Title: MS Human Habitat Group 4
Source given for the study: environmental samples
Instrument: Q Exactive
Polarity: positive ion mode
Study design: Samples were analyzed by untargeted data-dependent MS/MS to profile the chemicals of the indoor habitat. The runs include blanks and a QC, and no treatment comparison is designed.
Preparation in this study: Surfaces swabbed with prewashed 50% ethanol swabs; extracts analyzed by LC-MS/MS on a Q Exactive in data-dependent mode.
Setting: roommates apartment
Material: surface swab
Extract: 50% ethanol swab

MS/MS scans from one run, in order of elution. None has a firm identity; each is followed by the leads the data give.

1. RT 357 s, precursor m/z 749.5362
strong (>30%): 749.5376 [precursor]
weak (<5%): 89.0601 [C4H9O2+] 112.0871 133.0857 [C6H13O3+]
Annotation: The ion is C38H78NaO12+. Likely class: Organooxygen compounds. Another ion of the same compound would help confirm this.

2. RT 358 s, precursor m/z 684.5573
strong (>30%): 89.0602 133.0859
medium (5-30%): 85.1017 [C6H13+] 87.0445 [C4H7O2+] 90.0635 134.0892 177.1120 415.2531 [C18H39O10+] 684.5610 [precursor]
weak (<5%): 221.1379
Annotation: [M+NH4]+ of C36H74O10; a weak lead is CCCCCCCCCCCCCCCCCCOCCOCCOCCOCCOCCOCCOCCOCCOCCO or something close to it. Likely class: Organooxygen compounds.
Structure candidates for C36H74O10 [M+NH4]+, most likely first: CCCCCCCCCCCCCCCCCCOCCOCCOCCOCCOCCOCCOCCOCCOCCO (52%); none of these (48%)

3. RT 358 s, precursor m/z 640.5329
strong (>30%): 89.0602 133.0859
medium (5-30%): 85.1017 [C6H13+] 87.0445 [C4H7O2+] 90.0635 134.0892 177.1119 371.2269 [C16H35O9+] 640.5355 [precursor]
weak (<5%): 221.1380 372.2308 595.4767 [C32H67O9+ (loss of C2H7N)]
Annotation: [M+NH4]+ of C34H70O9; a weak lead is CCCCCCCCCCCCCCCCCCOCCOCCOCCOCCOCCOCCOCCOCCO or something close to it. Likely class: Organooxygen compounds.
Structure candidates for C34H70O9 [M+NH4]+, most likely first: CCCCCCCCCCCCCCCCCCOCCOCCOCCOCCOCCOCCOCCOCCO (61%); none of these (39%)

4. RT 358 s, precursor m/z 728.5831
strong (>30%): 89.0602 133.0860
medium (5-30%): 85.1017 [C6H13+] 87.0446 [C4H7O2+] 90.0635 134.0894 177.1120 459.2793 [C20H43O11+] 728.5873 [precursor]
weak (<5%): 117.0912 [C6H13O2+] 131.0704 [C6H11O3+] 221.1382
Annotation: [M+NH4]+ of C38H78O11; a weak lead is CCCCCCCCCCCCCCCCCCOCCOCCOCCOCCOCCOCCOCCOCCOCCOCCO or something close to it. Likely class: Organooxygen compounds.
Structure candidates for C38H78O11 [M+NH4]+, most likely first: CCCCCCCCCCCCCCCCCCOCCOCCOCCOCCOCCOCCOCCOCCOCCOCCO (52%); none of these (48%)

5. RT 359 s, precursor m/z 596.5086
strong (>30%): 89.0602 133.0859 327.2007 [C14H31O8+]
medium (5-30%): 85.1017 [C6H13+] 87.0445 [C4H7O2+] 90.0634 134.0892 177.1119 328.2040 551.4501 [C30H63O8+ (loss of C2H7N)] 596.5090 [precursor]
weak (<5%): 221.1378
Annotation: [M+NH4]+ of C32H66O8; a weak lead is CCCCCCCCCCCCCCCCCCOCCOCCOCCOCCOCCOCCOCCO or something close to it. Likely class: Organooxygen compounds.
Structure candidates for C32H66O8 [M+NH4]+, most likely first: CCCCCCCCCCCCCCCCCCOCCOCCOCCOCCOCCOCCOCCO (63%); none of these (37%)

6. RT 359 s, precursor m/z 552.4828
strong (>30%): 89.0602 133.0859 283.1746 [C12H27O7+]
medium (5-30%): 85.1017 [C6H13+] 87.0445 [C4H7O2+] 90.0634 134.0892 177.1120 284.1780 507.4252 [C28H59O7+ (loss of C2H7N)] 552.4828 [precursor]
weak (<5%): 239.1486 [C10H23O6+] 508.4289
Annotation: [M+NH4]+ of C30H62O7; a weak lead is CCCCCCCCCCCCCCCCCCOCCOCCOCCOCCOCCOCCO or something close to it.
Structure candidates for C30H62O7 [M+NH4]+, most likely first: CCCCCCCCCCCCCCCCCCOCCOCCOCCOCCOCCOCCO (69%); none of these (31%)

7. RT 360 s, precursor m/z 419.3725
strong (>30%): 89.0602 133.0859 195.1225 [C8H19O5+]
medium (5-30%): 85.1017 [C6H13+] 107.0706 [C4H11O3+] 151.0963 [C6H15O4+] 177.1119 196.1258
weak (<5%): 90.0635
Annotation: [M+H]+ of C24H50O5; a weak lead is 2-[2-[2-(2-hexadecoxyethoxy)ethoxy]ethoxy]ethanol, CCCCCCCCCCCCCCCCOCCOCCOCCOCCO or something close to it. Likely class: Organooxygen compounds.
Structure candidates for C24H50O5 [M+H]+, most likely first: 2-[2-[2-(2-hexadecoxyethoxy)ethoxy]ethoxy]ethanol, CCCCCCCCCCCCCCCCOCCOCCOCCOCCO (66%); none of these (34%)

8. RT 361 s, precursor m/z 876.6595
strong (>30%): 87.0445 [C4H7O2+] 89.0601 [C4H9O2+] 133.0859 [C6H13O3+]
medium (5-30%): 85.1017 [C6H13+] 117.0911 [C6H13O2+] 131.0703 [C6H11O3+] 177.1119 [C8H17O4+]
weak (<5%): 90.0634 134.0892 225.2573 [C16H33+]
Annotation: [M+NH4]+ of C44H90O15; a weak lead is CCCCCCCCCCCCCCCCOCCOCCOCCOCCOCCOCCOCCOCCOCCOCCOCCOCCOCCOCCO or something close to it. Likely class: Organooxygen compounds.
Structure candidates for C44H90O15 [M+NH4]+, most likely first: CCCCCCCCCCCCCCCCOCCOCCOCCOCCOCCOCCOCCOCCOCCOCCOCCOCCOCCOCCO (43%); none of these (57%)

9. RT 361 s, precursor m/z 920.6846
strong (>30%): 87.0445 [C4H7O2+] 89.0601 [C4H9O2+] 133.0859 [C6H13O3+]
medium (5-30%): 85.1017 [C6H13+] 88.0478 117.0911 [C6H13O2+] 131.0702 [C6H11O3+] 177.1119 [C8H17O4+] 225.2574 [C16H33+]
weak (<5%): 90.0634 134.0891
Annotation: [M+NH4]+ of C46H94O16; a weak lead is CCCCCCCCCCCCCCCCOCCOCCOCCOCCOCCOCCOCCOCCOCCOCCOCCOCCOCCOCCOCCO or something close to it. Likely class: Organooxygen compounds.
Structure candidates for C46H94O16 [M+NH4]+, most likely first: CCCCCCCCCCCCCCCCOCCOCCOCCOCCOCCOCCOCCOCCOCCOCCOCCOCCOCCOCCOCCO (37%); none of these (63%)

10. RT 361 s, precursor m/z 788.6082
strong (>30%): 89.0601 [C4H9O2+] 133.0858 [C6H13O3+]
medium (5-30%): 85.1017 [C6H13+] 87.0445 [C4H7O2+] 117.0911 [C6H13O2+] 177.1119 [C8H17O4+]
weak (<5%): 90.0634 131.0703 [C6H11O3+] 134.0892 221.1381 [C10H21O5+] 225.2572 [C16H33+]
Annotation: [M+NH4]+ of C40H82O13; a weak lead is CCCCCCCCCCCCCCCCOCCOCCOCCOCCOCCOCCOCCOCCOCCOCCOCCOCCO or something close to it.
Structure candidates for C40H82O13 [M+NH4]+, most likely first: CCCCCCCCCCCCCCCCOCCOCCOCCOCCOCCOCCOCCOCCOCCOCCOCCOCCO (38%); CCCCCCCCC(CCCCCC)COCCOCCOCCOCCOCCOCCOCCOCCOCCOCCOCCOCCO (5%); CCCCCCCCCCCCC(CC)COCCOCCOCCOCCOCCOCCOCCOCCOCCOCCOCCOCCO (4%); none of these (53%)

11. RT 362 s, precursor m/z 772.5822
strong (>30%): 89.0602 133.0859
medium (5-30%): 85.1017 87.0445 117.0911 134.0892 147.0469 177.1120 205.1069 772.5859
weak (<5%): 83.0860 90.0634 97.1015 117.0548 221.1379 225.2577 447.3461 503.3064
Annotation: By mass alone: 133.0859 C6H13O3+, 117.0911 C6H13O2+, 89.0602 C4H9O2+, 87.0445 C4H7O2+, 85.1017 C6H13+. Often a marker: 133.0859 (polyethylene glycol unit), 89.0602 (polyethylene glycol unit); isomers are possible. No confident formula. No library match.

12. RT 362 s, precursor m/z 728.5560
strong (>30%): 89.0602 133.0859
medium (5-30%): 85.1017 [C6H13+] 87.0445 [C4H7O2+] 90.0634 117.0911 [C6H13O2+] 134.0892 177.1120 205.1068 459.2798 633.4551 728.5543 [precursor]
weak (<5%): 117.0549 [C5H9O3+] 131.0704 [C6H11O3+] 221.1379 225.2573 [C16H33+]
Annotation: Best ion formula, uncertain: C41H79NO7P+. The call may need more than this one scan.

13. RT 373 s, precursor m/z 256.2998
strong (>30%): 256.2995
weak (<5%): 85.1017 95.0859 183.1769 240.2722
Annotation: Best ion formula, uncertain: C17H38N+.

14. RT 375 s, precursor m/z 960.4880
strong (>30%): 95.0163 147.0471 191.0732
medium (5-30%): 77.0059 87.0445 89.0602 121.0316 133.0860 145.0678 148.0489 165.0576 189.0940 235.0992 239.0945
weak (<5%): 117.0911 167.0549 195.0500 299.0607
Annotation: By mass alone: 133.0860 C6H13O3+, 89.0602 C4H9O2+, 87.0445 C4H7O2+. Often a marker: 89.0602 (polyethylene glycol unit); isomers are possible. No confident formula. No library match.

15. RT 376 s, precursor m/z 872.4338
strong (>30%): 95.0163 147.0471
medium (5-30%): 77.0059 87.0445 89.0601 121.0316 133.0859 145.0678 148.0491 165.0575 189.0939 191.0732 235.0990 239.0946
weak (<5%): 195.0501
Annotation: By mass alone: 133.0859 C6H13O3+, 89.0601 C4H9O2+, 87.0445 C4H7O2+. Often a marker: 89.0601 (polyethylene glycol unit); isomers are possible. No confident formula. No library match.

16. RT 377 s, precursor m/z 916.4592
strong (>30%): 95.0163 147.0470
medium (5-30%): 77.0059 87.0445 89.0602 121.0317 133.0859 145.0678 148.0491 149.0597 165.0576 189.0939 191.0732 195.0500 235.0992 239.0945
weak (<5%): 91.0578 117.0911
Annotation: By mass alone: 133.0859 C6H13O3+, 89.0602 C4H9O2+, 87.0445 C4H7O2+. Often a marker: 89.0602 (polyethylene glycol unit); isomers are possible. No confident formula. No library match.

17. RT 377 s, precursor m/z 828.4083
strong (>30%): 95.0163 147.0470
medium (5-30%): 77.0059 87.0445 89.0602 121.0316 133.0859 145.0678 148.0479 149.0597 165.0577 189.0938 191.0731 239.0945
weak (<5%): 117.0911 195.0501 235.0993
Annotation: By mass alone: 133.0859 C6H13O3+, 89.0602 C4H9O2+, 87.0445 C4H7O2+. Often a marker: 89.0602 (polyethylene glycol unit); isomers are possible. No confident formula. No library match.

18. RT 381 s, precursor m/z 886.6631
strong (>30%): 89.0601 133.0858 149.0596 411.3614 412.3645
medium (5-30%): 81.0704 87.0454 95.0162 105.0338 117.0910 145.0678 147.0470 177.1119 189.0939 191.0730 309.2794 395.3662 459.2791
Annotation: By mass alone: 133.0858 C6H13O3+, 117.0910 C6H13O2+, 89.0601 C4H9O2+, 81.0704 C6H9+. Often a marker: 133.0858 (polyethylene glycol unit), 89.0601 (polyethylene glycol unit); isomers are possible. No confident formula. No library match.

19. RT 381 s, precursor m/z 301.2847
strong (>30%): 240.2317 [C15H30NO+ (loss of C2H7NO)]
medium (5-30%): 241.2350 301.2843 [precursor]
Annotation: [M+H]+ of C17H36N2O2; probably lauramidopropyl dimethylamine oxide, CCCCCCCCCCCC(=O)NCCC[N+](C)(C)[O-] or a near isomer. Likely class: Fatty Acyls.
Structure candidates for C17H36N2O2 [M+H]+, most likely first: lauramidopropyl dimethylamine oxide, CCCCCCCCCCCC(=O)NCCC[N+](C)(C)[O-] (76%); none of these (24%)

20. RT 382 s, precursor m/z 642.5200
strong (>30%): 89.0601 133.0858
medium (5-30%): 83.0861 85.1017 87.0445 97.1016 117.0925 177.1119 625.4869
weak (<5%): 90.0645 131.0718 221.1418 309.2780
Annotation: By mass alone: 133.0858 C6H13O3+, 97.1016 C7H13+, 89.0601 C4H9O2+, 87.0445 C4H7O2+, 85.1017 C6H13+, 83.0861 C6H11+. Often a marker: 133.0858 (polyethylene glycol unit), 89.0601 (polyethylene glycol unit); isomers are possible. No confident formula. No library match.

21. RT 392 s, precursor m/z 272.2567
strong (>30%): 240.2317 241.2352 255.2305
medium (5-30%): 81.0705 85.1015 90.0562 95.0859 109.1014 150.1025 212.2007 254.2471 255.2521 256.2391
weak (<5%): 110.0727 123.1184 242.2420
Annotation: Losses from the precursor: NH3 to 255.2305, H2O to 254.2471, CH4O to 240.2317. By mass alone: 85.1015 C6H13+. No confident formula. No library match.

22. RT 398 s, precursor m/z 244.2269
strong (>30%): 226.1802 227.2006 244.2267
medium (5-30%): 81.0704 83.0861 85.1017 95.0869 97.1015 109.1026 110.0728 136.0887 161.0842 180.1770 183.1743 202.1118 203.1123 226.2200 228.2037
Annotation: The ion is C14H30NO2+.

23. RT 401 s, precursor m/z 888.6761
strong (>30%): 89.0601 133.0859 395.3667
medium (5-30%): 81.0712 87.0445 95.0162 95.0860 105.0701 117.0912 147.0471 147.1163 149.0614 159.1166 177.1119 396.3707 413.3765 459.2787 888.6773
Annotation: By mass alone: 159.1166 C12H15+, 147.1163 C11H15+, 133.0859 C6H13O3+, 117.0912 C6H13O2+, 105.0701 C8H9+, 95.0860 C7H11+, 89.0601 C4H9O2+, 87.0445 C4H7O2+. Often a marker: 133.0859 (polyethylene glycol unit), 89.0601 (polyethylene glycol unit); isomers are possible. No confident formula. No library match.

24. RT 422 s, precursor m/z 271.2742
strong (>30%): 240.2318 [C15H30NO+ (loss of CH5N)] 271.2741 [precursor]
medium (5-30%): 95.0858 [C7H11+ (loss of C9H24N2O)] 150.1024 241.2353 254.2474 [C16H32NO+ (loss of NH3)] 255.2300
weak (<5%): 212.2005 [C13H26NO+ (loss of C3H9N)]
Annotation: [M+H]+ of C16H34N2O; a weak lead is N-[3-(methylamino)propyl]dodecanamide, CCCCCCCCCCCC(=O)NCCCNC or something close to it.
Structure candidates for C16H34N2O [M+H]+, most likely first: N-[3-(methylamino)propyl]dodecanamide, CCCCCCCCCCCC(=O)NCCCNC (64%); none of these (36%)

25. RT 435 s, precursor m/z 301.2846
strong (>30%): 240.2318 [C15H30NO+ (loss of C2H7NO)]
medium (5-30%): 241.2350 301.2843 [precursor]
Annotation: [M+H]+ of C17H36N2O2; probably lauramidopropyl dimethylamine oxide, CCCCCCCCCCCC(=O)NCCC[N+](C)(C)[O-] or a near isomer. Likely class: Fatty Acyls.
Structure candidates for C17H36N2O2 [M+H]+, most likely first: lauramidopropyl dimethylamine oxide, CCCCCCCCCCCC(=O)NCCC[N+](C)(C)[O-] (76%); none of these (24%)
